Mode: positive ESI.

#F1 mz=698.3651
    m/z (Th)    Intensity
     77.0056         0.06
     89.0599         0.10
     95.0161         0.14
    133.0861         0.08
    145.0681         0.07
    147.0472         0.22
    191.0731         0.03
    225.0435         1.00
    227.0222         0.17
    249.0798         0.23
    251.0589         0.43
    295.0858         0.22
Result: Low-mass fragments fit 133.0861 C6H13O3+, 89.0599 C4H9O2+. Observed at 473 s.

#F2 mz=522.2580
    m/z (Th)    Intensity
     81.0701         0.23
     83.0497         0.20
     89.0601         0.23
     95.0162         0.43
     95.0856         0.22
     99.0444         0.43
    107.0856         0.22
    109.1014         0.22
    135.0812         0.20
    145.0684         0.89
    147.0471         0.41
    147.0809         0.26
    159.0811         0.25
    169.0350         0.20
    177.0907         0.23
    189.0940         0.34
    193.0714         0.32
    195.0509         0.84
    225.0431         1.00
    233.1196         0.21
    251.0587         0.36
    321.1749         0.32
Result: Low-mass fragments fit 135.0812 C9H11O+, 109.1014 C8H13+, 107.0856 C8H11+, 99.0444 C5H7O2+, 95.0856 C7H11+, 89.0601 C4H9O2+, 83.0497 C5H7O+, 81.0701 C6H9+. Observed at 450 s.

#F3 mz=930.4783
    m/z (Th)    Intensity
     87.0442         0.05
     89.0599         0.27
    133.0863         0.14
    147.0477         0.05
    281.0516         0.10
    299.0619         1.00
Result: Low-mass fragments fit 133.0863 C6H13O3+, 89.0599 C4H9O2+, 87.0442 C4H7O2+. Observed at 647 s.

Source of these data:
Source given for the study: environmental samples
Mass spectrometer: Q Exactive
Preparation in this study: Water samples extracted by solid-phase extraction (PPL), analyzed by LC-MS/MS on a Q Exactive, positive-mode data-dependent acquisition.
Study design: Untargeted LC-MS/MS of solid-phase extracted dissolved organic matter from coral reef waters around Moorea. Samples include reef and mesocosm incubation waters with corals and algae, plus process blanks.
Setting: coral reef, Moorea
Material: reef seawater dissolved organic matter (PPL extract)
Extract: solid-phase extraction (PPL)
Project: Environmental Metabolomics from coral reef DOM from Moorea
